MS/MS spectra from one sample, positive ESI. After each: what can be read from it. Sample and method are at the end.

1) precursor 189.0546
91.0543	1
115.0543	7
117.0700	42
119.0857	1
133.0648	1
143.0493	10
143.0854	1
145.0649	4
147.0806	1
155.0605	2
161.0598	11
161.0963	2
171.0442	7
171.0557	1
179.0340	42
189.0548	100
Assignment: C11H9O3+; most likely C11H8O3 as [M+H]+. No structure assigned. Confidence 0.94. RT = 795 s.
Fragment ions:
- m/z 115.0543 C9H7+ (C2H2O3 lost)
- m/z 117.0700 C9H9+ (C2O3 lost)
- m/z 143.0493 C10H7O+ (CH2O2 lost)
- m/z 145.0649 C10H9O+ (CO2 lost)
- m/z 161.0598 C10H9O2+ (CO lost)
- m/z 171.0442 C11H7O2+ (H2O lost)
- m/z 189.0548 precursor

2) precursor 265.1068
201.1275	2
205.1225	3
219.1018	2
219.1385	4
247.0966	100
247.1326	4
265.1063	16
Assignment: Best ion formula, uncertain: C12H18NaO5+. Another ion of the same compound would help confirm this. RT = 829 s

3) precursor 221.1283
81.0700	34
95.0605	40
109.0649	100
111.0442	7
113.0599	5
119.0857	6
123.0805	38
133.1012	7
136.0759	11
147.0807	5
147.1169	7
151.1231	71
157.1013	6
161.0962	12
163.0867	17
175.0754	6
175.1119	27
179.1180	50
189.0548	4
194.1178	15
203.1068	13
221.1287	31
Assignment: Losses from the precursor: HCN to 194.1178, C2H2O to 179.1180. Small ions: 157.1013 C12H13+, 151.1231 C9H15N2+, 147.1169 C11H15+, 133.1012 C10H13+, 119.0857 C9H11+, 95.0605 C5H7N2+, 81.0700 C6H9+. Candidate ion formulas, none certain: C12H17N2O2+ (96% of fragment height). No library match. RT = 761 s

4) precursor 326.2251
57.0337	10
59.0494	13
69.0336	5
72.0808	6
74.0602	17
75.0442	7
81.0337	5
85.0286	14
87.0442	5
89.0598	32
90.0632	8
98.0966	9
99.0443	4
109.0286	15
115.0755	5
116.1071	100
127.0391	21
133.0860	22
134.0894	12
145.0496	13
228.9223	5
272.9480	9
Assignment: Best ion formula, uncertain: C15H33O7+. The selected precursor is its M+1 isotope peak. Confidence 0.58. RT = 818 s

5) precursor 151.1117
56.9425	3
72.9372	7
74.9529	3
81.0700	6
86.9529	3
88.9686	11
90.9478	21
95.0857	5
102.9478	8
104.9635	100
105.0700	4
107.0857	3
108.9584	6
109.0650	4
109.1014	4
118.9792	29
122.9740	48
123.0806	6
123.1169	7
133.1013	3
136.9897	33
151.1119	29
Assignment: Best ion formula, uncertain: C10H15O+. Much of the strong signal is not assigned to this ion. RT = 747 s

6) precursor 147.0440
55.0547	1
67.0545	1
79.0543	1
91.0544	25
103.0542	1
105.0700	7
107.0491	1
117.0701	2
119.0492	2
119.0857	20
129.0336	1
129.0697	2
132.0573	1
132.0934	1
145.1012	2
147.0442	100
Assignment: The ion is C9H7O2+. RT = 752 s

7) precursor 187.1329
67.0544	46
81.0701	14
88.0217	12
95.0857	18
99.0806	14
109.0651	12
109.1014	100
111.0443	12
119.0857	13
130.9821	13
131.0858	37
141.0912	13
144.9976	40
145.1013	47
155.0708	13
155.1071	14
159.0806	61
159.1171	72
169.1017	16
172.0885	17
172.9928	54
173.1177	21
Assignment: C10H19O3+; most likely C10H18O3 as [M+H]+. No structure assigned. RT = 769 s

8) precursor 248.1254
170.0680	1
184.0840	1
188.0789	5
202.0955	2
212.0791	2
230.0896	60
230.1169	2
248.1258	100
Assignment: The ion is C12H19NNaO3+. Another ion of the same compound would help confirm this. RT = 807 s

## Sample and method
MS platform: Q Exactive HF
This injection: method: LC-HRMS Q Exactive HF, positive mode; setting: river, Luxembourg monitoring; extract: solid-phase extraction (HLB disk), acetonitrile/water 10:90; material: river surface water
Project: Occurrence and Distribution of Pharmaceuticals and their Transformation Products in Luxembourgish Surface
